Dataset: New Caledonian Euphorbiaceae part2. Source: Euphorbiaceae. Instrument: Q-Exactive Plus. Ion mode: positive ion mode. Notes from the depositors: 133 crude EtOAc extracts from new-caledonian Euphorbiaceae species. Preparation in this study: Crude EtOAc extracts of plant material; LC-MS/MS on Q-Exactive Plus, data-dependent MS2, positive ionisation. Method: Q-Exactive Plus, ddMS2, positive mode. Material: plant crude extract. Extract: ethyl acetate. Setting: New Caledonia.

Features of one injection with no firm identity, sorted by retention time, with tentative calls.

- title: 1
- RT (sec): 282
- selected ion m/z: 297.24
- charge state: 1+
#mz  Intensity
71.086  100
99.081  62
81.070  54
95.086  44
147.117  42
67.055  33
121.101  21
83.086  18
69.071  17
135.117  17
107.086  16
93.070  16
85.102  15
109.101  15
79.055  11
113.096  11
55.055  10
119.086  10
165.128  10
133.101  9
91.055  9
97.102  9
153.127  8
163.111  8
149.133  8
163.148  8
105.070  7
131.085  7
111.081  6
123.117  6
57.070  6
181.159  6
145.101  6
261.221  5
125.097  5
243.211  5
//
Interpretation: By mass alone: 97.102 C7H13+, 95.086 C7H11+, 93.070 C7H9+, 91.055 C7H7+, 85.102 C6H13+, 83.086 C6H11+, 81.070 C6H9+, 79.055 C6H7+, 71.086 C5H11+, 69.071 C5H9+, 67.055 C5H7+, 57.070 C4H9+. Formula: undetermined. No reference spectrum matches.

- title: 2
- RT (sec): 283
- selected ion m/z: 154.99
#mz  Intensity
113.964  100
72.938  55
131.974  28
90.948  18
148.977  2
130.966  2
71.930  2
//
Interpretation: Reads as inorganic or metal-containing ion. Confidence 0.80.

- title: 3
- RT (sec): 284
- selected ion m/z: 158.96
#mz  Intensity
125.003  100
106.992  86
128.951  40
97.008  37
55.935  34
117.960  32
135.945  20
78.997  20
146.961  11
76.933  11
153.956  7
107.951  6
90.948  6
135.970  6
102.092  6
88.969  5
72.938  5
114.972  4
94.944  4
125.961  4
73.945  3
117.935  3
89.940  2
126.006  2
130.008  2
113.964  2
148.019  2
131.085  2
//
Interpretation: Reads as calcium adduct ion (CaC4H2NO2Na+). Confidence 0.69.

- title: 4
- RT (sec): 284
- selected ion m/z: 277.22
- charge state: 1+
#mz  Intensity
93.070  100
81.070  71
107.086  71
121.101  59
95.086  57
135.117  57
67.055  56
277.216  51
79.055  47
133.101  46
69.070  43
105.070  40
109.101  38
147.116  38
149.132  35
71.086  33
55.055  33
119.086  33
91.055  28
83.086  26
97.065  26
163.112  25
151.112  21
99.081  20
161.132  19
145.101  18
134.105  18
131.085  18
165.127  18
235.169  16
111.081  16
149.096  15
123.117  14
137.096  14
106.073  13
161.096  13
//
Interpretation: By mass alone: 71.086 C5H11+, 69.070 C5H9+, 67.055 C5H7+, 55.055 C4H7+. Formula: undetermined. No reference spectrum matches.

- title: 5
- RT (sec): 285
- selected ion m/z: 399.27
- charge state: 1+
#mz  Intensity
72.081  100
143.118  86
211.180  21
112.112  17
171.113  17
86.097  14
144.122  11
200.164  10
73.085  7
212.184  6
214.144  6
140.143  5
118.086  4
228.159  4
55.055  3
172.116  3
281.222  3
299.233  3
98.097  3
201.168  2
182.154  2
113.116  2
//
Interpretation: Ion formula probably C20H36N3O5+. The selected precursor is its M+1 isotope peak. Confidence 0.66.

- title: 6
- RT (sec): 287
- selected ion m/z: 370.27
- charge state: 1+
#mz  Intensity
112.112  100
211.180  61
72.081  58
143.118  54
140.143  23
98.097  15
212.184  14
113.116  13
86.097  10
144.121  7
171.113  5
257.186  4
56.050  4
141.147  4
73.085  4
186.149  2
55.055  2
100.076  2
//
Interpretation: By mass alone: 143.118 C7H15N2O+, 140.143 C9H18N+, 112.112 C7H14N+, 98.097 C6H12N+, 86.097 C5H12N+, 72.081 C4H10N+. Formula: undetermined. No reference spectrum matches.

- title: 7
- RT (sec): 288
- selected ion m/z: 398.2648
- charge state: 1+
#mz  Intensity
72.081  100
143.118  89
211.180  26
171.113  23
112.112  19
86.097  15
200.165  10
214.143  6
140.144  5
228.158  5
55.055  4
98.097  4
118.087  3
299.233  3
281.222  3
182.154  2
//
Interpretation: By mass alone: 171.113 C8H15N2O2+, 143.118 C7H15N2O+, 140.144 C9H18N+, 112.112 C7H14N+, 86.097 C5H12N+, 72.081 C4H10N+. Possible markers: 86.097 (leucine or isoleucine immonium). Formula: undetermined. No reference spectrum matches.

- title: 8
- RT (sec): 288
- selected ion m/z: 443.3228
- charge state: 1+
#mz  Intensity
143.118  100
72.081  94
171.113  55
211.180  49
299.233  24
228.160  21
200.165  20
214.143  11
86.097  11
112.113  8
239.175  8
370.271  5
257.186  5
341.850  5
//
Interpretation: By mass alone: 143.118 C7H15N2O+, 112.113 C7H14N+, 86.097 C5H12N+, 72.081 C4H10N+. Formula: undetermined. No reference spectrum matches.
